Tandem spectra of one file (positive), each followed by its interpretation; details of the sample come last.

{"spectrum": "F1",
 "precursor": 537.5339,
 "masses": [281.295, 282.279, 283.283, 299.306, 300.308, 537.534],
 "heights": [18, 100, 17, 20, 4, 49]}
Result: Tentatively N-[2-(hexadecanoylamino)ethyl]hexadecanamide, CCCCCCCCCCCCCCCC(=O)NCCNC(=O)CCCCCCCCCCCCCCC or a related isomer (C34H68N2O2, [M+H]+). RT 10.5 min.
Possible structures for C34H68N2O2 [M+H]+ (probability): N-[2-(hexadecanoylamino)ethyl]hexadecanamide, CCCCCCCCCCCCCCCC(=O)NCCNC(=O)CCCCCCCCCCCCCCC 68%; not listed 32%
Annotated peaks: 281.295 = C18H37N2+; 282.279 = C18H36NO+; 299.306 = C18H39N2O+; 537.534 = C34H69N2O2+ precursor

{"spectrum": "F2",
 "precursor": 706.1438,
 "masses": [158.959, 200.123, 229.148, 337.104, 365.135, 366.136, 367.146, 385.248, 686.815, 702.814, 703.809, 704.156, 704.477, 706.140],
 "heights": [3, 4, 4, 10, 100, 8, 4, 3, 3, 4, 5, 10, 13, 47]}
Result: Tentative formulas, best first: C31H32NO16S+ (57% of fragment height). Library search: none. RT 10.4 min.

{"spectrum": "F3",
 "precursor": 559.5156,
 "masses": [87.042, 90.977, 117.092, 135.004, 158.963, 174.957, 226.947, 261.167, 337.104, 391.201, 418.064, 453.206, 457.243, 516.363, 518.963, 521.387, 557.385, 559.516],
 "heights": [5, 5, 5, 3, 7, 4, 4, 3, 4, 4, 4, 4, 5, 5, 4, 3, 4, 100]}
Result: Best ion formula, uncertain: C34H68N2NaO2+. This ion alone may not settle the call. RT 10.4 min.

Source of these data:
MS platform: maXis
Run type: blank
Title: Danone fermentation study
